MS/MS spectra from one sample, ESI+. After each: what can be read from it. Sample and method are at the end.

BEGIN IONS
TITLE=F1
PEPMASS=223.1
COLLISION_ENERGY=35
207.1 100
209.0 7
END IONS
Reads as siloxane background ion. A better scan would help confirm this. Confidence 0.93. It comes off at 27.3 min.

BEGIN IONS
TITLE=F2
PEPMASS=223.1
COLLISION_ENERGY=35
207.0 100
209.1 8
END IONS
Reads as siloxane background ion. A better scan would help confirm this. Confidence 0.93. It comes off at 27.3 min.

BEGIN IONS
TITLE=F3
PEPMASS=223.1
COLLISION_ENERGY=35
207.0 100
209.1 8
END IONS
Reads as siloxane background ion. A better scan would help confirm this. Confidence 0.93. The spectrum may be mixed. It comes off at 27.4 min.

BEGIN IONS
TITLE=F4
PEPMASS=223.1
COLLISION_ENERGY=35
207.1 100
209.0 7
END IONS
Reads as siloxane background ion. A better scan would help confirm this. Confidence 0.93. It comes off at 27.4 min.

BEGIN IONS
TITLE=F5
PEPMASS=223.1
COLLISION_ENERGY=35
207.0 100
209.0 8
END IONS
Reads as siloxane background ion. A better scan would help confirm this. Confidence 0.93. It comes off at 27.4 min.

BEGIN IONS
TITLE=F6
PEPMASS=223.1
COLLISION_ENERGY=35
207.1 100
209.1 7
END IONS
Reads as siloxane background ion. A better scan would help confirm this. Confidence 0.93. It comes off at 27.5 min.

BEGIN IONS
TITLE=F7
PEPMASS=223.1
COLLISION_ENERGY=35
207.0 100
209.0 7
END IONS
Reads as siloxane background ion. A better scan would help confirm this. Confidence 0.93. It comes off at 27.5 min.

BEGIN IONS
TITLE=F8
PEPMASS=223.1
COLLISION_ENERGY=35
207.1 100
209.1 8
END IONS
Reads as siloxane background ion. A better scan would help confirm this. Confidence 0.93. It comes off at 27.5 min.

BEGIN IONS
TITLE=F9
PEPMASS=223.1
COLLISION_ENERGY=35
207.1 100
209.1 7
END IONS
Reads as siloxane background ion. A better scan would help confirm this. Confidence 0.93. It comes off at 27.5 min.

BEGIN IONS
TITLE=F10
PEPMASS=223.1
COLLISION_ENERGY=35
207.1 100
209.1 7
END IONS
Reads as siloxane background ion. A better scan would help confirm this. Confidence 0.93. It comes off at 27.6 min.

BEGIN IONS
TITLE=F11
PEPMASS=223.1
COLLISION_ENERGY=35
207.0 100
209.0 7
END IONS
Reads as siloxane background ion. A better scan would help confirm this. Confidence 0.93. It comes off at 27.6 min.

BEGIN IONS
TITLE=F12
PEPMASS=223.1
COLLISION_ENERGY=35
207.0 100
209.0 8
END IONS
Reads as siloxane background ion. A better scan would help confirm this. Confidence 0.93. It comes off at 27.6 min.

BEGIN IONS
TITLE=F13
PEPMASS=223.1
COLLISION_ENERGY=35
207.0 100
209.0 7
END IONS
Reads as siloxane background ion. A better scan would help confirm this. Confidence 0.93. It comes off at 27.7 min.

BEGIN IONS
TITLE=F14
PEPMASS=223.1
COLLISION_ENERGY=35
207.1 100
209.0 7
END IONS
Reads as siloxane background ion. A better scan would help confirm this. Confidence 0.93. It comes off at 27.7 min.

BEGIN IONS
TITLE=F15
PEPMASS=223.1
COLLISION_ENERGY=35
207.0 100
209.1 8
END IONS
Reads as siloxane background ion. A better scan would help confirm this. Confidence 0.93. It comes off at 27.7 min.

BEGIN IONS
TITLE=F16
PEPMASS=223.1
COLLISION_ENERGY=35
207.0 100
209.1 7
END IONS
Reads as siloxane background ion. A better scan would help confirm this. Confidence 0.93. It comes off at 27.7 min.

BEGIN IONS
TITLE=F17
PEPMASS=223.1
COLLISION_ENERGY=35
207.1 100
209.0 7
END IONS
Reads as siloxane background ion. A better scan would help confirm this. Confidence 0.93. The spectrum may be mixed. It comes off at 27.8 min.

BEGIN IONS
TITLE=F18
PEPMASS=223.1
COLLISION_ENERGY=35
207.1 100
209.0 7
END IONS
Reads as siloxane background ion. A better scan would help confirm this. Confidence 0.93. It comes off at 27.8 min.

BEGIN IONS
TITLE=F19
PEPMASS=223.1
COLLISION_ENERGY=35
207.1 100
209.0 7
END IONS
Reads as siloxane background ion. A better scan would help confirm this. Confidence 0.93. It comes off at 27.8 min.

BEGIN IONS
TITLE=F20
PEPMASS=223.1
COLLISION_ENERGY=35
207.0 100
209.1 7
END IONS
Reads as siloxane background ion. A better scan would help confirm this. Confidence 0.93. It comes off at 27.9 min.

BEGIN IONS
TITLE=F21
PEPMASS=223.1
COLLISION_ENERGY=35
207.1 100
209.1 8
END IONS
Likely calcium adduct ion: CaC10H15O3+. Confidence 0.64. It comes off at 28.8 min.

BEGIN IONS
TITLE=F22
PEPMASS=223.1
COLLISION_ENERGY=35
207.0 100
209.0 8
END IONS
Reads as siloxane background ion. A better scan would help confirm this. Confidence 0.93. It comes off at 28.8 min.

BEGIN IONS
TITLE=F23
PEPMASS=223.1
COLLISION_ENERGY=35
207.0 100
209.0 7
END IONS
Reads as siloxane background ion. A better scan would help confirm this. Confidence 0.93. The spectrum may be mixed. It comes off at 28.9 min.

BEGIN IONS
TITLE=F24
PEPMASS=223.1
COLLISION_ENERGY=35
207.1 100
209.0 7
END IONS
Reads as siloxane background ion. A better scan would help confirm this. Confidence 0.93. It comes off at 28.9 min.

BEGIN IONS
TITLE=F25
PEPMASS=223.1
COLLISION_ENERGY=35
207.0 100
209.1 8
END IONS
Reads as siloxane background ion. A better scan would help confirm this. Confidence 0.93. It comes off at 28.9 min.

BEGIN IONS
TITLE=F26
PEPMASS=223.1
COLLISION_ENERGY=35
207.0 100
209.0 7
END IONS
Reads as siloxane background ion. A better scan would help confirm this. Confidence 0.93. It comes off at 29.0 min.

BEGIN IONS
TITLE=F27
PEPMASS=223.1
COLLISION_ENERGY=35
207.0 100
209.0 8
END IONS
Reads as siloxane background ion. A better scan would help confirm this. Confidence 0.93. The spectrum may be mixed. It comes off at 29.0 min.

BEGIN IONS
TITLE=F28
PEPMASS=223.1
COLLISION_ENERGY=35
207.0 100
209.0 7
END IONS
Reads as siloxane background ion. A better scan would help confirm this. Confidence 0.93. It comes off at 29.0 min.

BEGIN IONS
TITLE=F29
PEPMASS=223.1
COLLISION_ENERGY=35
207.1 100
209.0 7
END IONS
Reads as siloxane background ion. A better scan would help confirm this. Confidence 0.93. It comes off at 29.1 min.

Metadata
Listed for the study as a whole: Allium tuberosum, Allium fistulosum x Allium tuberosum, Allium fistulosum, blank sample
Acquired on: LTQ-FT (Thermo Fisher Scientific)
Sample metadata: cultivar: Nissatonegi; organism: Allium fistulosum; tissue: leaf
Title: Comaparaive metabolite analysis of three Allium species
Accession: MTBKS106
